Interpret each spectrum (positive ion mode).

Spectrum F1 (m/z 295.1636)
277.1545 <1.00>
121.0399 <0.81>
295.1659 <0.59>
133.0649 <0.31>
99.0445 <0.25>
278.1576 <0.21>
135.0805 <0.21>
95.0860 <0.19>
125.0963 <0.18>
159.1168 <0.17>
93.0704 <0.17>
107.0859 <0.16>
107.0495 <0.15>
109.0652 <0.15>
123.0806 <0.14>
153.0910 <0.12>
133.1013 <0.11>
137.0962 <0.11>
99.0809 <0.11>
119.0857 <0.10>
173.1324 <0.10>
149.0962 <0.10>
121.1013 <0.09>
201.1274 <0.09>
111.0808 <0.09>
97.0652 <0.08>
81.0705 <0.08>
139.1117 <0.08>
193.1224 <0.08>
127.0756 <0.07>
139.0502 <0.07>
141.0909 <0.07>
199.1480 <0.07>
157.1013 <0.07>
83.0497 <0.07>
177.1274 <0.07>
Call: Ion C15H23N2O4+, likely [M+H]+ of C15H22N2O4; structure open. Confidence 0.84. RT 169 s.
Peaks: 295.1659: C15H23N2O4+ (precursor); 277.1545: C15H21N2O3+; 201.1274: C14H17O+; 193.1224: C12H17O2+; 177.1274: C12H17O+; 173.1324: C13H17+; 159.1168: C12H15+; 157.1013: C12H13+; 153.0910: C9H13O2+; 149.0962: C10H13O+; 141.0909: C8H13O2+; 139.1117: C9H15O+; 139.0502: C6H7N2O2+; 137.0962: C9H13O+; 133.1013: C10H13+; 133.0649: C9H9O+; 127.0756: C7H11O2+; 121.1013: C9H13+; 121.0399: C6H5N2O+; 119.0857: C9H11+; 111.0808: C7H11O+; 109.0652: C7H9O+; 107.0859: C8H11+; 107.0495: C7H7O+; 99.0809: C6H11O+; 99.0445: C5H7O2+; 97.0652: C6H9O+; 95.0860: C7H11+; 93.0704: C7H9+; 83.0497: C5H7O+; 81.0705: C6H9+

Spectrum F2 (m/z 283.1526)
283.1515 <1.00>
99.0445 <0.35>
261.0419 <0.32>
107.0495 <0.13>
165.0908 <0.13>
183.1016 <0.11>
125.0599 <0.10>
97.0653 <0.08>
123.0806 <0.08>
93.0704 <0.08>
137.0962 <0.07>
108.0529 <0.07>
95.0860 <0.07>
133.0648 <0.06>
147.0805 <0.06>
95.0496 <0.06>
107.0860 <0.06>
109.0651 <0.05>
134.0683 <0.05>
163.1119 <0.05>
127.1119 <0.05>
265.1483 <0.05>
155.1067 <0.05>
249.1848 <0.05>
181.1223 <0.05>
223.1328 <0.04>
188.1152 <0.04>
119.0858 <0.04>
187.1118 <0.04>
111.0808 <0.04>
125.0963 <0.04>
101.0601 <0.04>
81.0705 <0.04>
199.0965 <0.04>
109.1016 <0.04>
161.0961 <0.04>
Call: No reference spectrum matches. Formula: undetermined. Mass differences fit C2H4O2 to 223.1328. By mass alone: 163.1119 C11H15O+, 155.1067 C9H15O2+, 137.0962 C9H13O+, 127.1119 C8H15O+, 125.0599 C7H9O2+, 119.0858 C9H11+, 111.0808 C7H11O+, 109.1016 C8H13+, 109.0651 C7H9O+, 107.0860 C8H11+, 107.0495 C7H7O+, 101.0601 C5H9O2+, 99.0445 C5H7O2+, 97.0653 C6H9O+, 95.0860 C7H11+, 95.0496 C6H7O+, 93.0704 C7H9+, 81.0705 C6H9+. RT 170 s.

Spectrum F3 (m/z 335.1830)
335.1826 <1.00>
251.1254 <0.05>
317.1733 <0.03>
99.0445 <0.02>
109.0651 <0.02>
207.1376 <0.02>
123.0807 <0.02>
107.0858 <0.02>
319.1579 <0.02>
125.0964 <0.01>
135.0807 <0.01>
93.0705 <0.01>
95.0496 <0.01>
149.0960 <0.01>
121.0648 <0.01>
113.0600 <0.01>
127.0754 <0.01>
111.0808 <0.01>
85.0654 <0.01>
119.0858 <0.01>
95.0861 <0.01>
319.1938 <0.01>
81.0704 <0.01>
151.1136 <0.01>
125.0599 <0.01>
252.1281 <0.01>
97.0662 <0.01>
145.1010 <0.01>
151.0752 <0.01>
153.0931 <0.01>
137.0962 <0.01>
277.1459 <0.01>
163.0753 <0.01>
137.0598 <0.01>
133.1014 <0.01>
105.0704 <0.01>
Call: Ion C17H28NaO5+, likely [M+Na]+ of C17H28O5; structure open. A better scan would help confirm this. Confidence 0.75. RT 170 s.
Peaks: 335.1826: C17H28NaO5+ (precursor); 317.1733: C17H26NaO4+; 251.1254: C12H20NaO4+; 207.1376: C13H19O2+; 163.0753: C10H11O2+; 151.0752: C9H11O2+; 149.0960: C10H13O+; 145.1010: C11H13+; 137.0962: C9H13O+; 137.0598: C8H9O2+; 133.1014: C10H13+; 127.0754: C7H11O2+; 125.0599: C7H9O2+; 121.0648: C8H9O+; 119.0858: C9H11+; 113.0600: C6H9O2+; 111.0808: C7H11O+; 109.0651: C7H9O+; 107.0858: C8H11+; 105.0704: C8H9+; 99.0445: C5H7O2+; 95.0861: C7H11+; 95.0496: C6H7O+; 93.0705: C7H9+; 85.0654: C5H9O+; 81.0704: C6H9+

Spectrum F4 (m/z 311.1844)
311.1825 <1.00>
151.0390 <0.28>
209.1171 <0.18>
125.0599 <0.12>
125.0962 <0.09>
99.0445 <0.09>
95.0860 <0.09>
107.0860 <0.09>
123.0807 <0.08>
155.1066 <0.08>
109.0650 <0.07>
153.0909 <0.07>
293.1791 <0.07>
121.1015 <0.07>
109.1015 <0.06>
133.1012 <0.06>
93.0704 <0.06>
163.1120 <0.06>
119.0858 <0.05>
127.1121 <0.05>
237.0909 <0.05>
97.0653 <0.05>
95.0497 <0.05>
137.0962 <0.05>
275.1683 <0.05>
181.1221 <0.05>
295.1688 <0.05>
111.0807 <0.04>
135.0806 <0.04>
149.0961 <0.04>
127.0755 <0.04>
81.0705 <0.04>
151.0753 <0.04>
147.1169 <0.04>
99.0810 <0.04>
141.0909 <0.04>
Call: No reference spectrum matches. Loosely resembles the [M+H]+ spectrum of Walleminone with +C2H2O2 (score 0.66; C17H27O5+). Formula candidates: C17H27O5+ 0.35. By mass alone: 163.1120 C11H15O+, 155.1066 C9H15O2+, 149.0961 C10H13O+, 147.1169 C11H15+, 141.0909 C8H13O2+, 137.0962 C9H13O+, 133.1012 C10H13+, 127.1121 C8H15O+, 127.0755 C7H11O2+, 125.0599 C7H9O2+, 121.1015 C9H13+, 119.0858 C9H11+, 111.0807 C7H11O+, 109.1015 C8H13+, 109.0650 C7H9O+, 107.0860 C8H11+, 99.0810 C6H11O+, 99.0445 C5H7O2+, 97.0653 C6H9O+, 95.0860 C7H11+, 95.0497 C6H7O+, 93.0704 C7H9+, 81.0705 C6H9+. RT 170 s.

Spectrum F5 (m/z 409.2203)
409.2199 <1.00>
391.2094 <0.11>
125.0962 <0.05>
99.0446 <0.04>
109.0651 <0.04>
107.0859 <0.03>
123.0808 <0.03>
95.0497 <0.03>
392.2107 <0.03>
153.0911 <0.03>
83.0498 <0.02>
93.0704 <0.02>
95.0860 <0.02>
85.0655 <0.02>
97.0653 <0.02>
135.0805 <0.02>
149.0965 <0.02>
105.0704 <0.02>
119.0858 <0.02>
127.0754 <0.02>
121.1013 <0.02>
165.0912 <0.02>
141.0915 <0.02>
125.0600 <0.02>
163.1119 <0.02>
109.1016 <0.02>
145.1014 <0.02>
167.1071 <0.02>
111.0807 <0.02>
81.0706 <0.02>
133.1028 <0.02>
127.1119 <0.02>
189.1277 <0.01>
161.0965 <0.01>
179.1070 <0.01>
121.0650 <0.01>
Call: Ion C20H34NaO7+, likely [M+Na]+ of C20H34O7; structure open. Confidence 0.86. RT 170 s.
Peaks: 409.2199: C20H34NaO7+ (precursor); 391.2094: C20H32NaO6+; 189.1277: C13H17O+; 179.1070: C11H15O2+; 167.1071: C10H15O2+; 165.0912: C10H13O2+; 163.1119: C11H15O+; 161.0965: C11H13O+; 153.0911: C9H13O2+; 149.0965: C10H13O+; 145.1014: C11H13+; 141.0915: C8H13O2+; 127.1119: C8H15O+; 127.0754: C7H11O2+; 125.0600: C7H9O2+; 121.1013: C9H13+; 121.0650: C8H9O+; 119.0858: C9H11+; 111.0807: C7H11O+; 109.1016: C8H13+; 109.0651: C7H9O+; 107.0859: C8H11+; 105.0704: C8H9+; 99.0446: C5H7O2+; 97.0653: C6H9O+; 95.0860: C7H11+; 95.0497: C6H7O+; 93.0704: C7H9+; 85.0655: C5H9O+; 83.0498: C5H7O+; 81.0706: C6H9+

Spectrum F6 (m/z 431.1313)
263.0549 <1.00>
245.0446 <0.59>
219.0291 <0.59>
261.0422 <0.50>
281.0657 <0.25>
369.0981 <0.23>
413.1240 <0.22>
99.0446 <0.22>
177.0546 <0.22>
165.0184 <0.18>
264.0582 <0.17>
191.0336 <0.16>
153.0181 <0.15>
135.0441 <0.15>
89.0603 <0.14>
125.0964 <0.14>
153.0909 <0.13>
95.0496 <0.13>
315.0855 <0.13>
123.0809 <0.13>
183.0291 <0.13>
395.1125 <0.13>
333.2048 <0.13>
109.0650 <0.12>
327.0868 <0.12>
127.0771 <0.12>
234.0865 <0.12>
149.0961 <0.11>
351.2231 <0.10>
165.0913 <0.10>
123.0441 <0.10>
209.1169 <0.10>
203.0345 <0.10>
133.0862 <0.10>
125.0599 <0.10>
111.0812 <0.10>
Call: Best ion formula, uncertain: C20H24NaO9+. Confidence 0.57. RT 171 s.
Peaks: 327.0868: C18H15O6+; 315.0855: C17H15O6+; 281.0657: C13H13O7+; 263.0549: C13H11O6+; 245.0446: C13H9O5+; 234.0865: C11H15NaO4+•; 219.0291: C11H7O5+; 209.1169: C12H17O3+; 203.0345: C11H7O4+; 191.0336: C10H7O4+; 183.0291: C8H7O5+; 177.0546: C10H9O3+; 165.0913: C10H13O2+; 165.0184: C8H5O4+; 153.0909: C9H13O2+; 153.0181: C7H5O4+; 149.0961: C10H13O+; 135.0441: C8H7O2+; 133.0862: C6H13O3+; 125.0599: C7H9O2+; 123.0441: C7H7O2+; 111.0812: C7H11O+; 109.0650: C7H9O+; 99.0446: C5H7O2+; 95.0496: C6H7O+; 89.0603: C4H9O2+

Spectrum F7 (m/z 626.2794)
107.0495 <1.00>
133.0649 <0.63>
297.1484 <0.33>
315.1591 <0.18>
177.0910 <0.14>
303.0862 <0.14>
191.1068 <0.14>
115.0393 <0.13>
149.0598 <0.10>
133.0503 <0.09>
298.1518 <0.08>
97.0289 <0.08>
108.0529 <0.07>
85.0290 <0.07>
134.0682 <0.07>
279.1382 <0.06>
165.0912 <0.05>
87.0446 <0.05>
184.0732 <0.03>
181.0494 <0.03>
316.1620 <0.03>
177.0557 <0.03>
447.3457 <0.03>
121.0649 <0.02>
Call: Tentatively O=C(CCc1ccc(O)cc1)CC(CCc1ccc(O)cc1)OC1OCC(O)C(OC2OC(CO)C(O)C(O)C2O)C1O or a related isomer (C30H40O13, [M+NH4]+). Class: Diarylheptanoids. Confidence 0.53. RT 172 s.
Peaks: 315.1591: C19H23O4+; 303.0862: C16H15O6+; 297.1484: C19H21O3+; 279.1382: C19H19O2+; 191.1068: C12H15O2+; 177.0910: C11H13O2+; 165.0912: C10H13O2+; 149.0598: C9H9O2+; 133.0649: C9H9O+; 133.0503: C5H9O4+; 115.0393: C5H7O3+; 107.0495: C7H7O+; 97.0289: C5H5O2+; 87.0446: C4H7O2+; 85.0290: C4H5O2+
Structure candidates for C30H40O13 [M+NH4]+, most likely first: 0.05 O=C(CCc1ccc(O)cc1)CC(CCc1ccc(O)cc1)OC1OC(CO)C(O)C(O)C1OC1OCC(O)(CO)C1O; 0.04 O=C(CCc1ccc(O)cc1)CC(CCc1ccc(O)cc1)OC1OC(COC2OC(CO)C(O)C2O)C(O)C(O)C1O; 0.04 O=C(CCc1ccc(O)cc1)CC(CCc1ccc(O)cc1)OC1OC(COC2OCC(O)(CO)C2O)C(O)C(O)C1O; 0.03 O=C(CCc1ccc(O)cc1)CC(CCc1ccc(O)cc1)OC1OCC(O)C(OC2OC(CO)C(O)C(O)C2O)C1O; 0.84 not listed

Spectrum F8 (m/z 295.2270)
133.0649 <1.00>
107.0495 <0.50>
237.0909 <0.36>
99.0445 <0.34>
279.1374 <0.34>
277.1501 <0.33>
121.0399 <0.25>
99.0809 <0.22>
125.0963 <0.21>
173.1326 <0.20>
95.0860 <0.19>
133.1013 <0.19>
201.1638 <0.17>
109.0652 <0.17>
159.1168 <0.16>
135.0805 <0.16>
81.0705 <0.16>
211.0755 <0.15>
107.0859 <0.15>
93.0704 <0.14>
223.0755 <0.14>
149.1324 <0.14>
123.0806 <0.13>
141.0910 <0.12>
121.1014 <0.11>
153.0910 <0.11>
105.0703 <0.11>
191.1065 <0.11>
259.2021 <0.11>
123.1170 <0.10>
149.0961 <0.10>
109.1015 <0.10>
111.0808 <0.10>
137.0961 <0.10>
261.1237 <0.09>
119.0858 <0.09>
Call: Ion C18H31O3+, likely [M+H]+ of C18H30O3; structure open. Confidence 0.86. RT 173 s.
Peaks: 201.1638: C15H21+; 159.1168: C12H15+; 153.0910: C9H13O2+; 149.1324: C11H17+; 149.0961: C10H13O+; 141.0910: C8H13O2+; 137.0961: C9H13O+; 133.1013: C10H13+; 133.0649: C9H9O+; 123.1170: C9H15+; 121.1014: C9H13+; 119.0858: C9H11+; 111.0808: C7H11O+; 109.1015: C8H13+; 109.0652: C7H9O+; 107.0859: C8H11+; 107.0495: C7H7O+; 105.0703: C8H9+; 99.0809: C6H11O+; 99.0445: C5H7O2+; 95.0860: C7H11+; 93.0704: C7H9+; 81.0705: C6H9+

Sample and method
Listed for the study as a whole: Homo sapiens, environmental samples
Mass spectrometer: Orbitrap (Q-Exactive)
Preparation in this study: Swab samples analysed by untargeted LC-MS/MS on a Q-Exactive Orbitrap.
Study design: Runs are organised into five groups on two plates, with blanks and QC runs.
Material: swab
Accession: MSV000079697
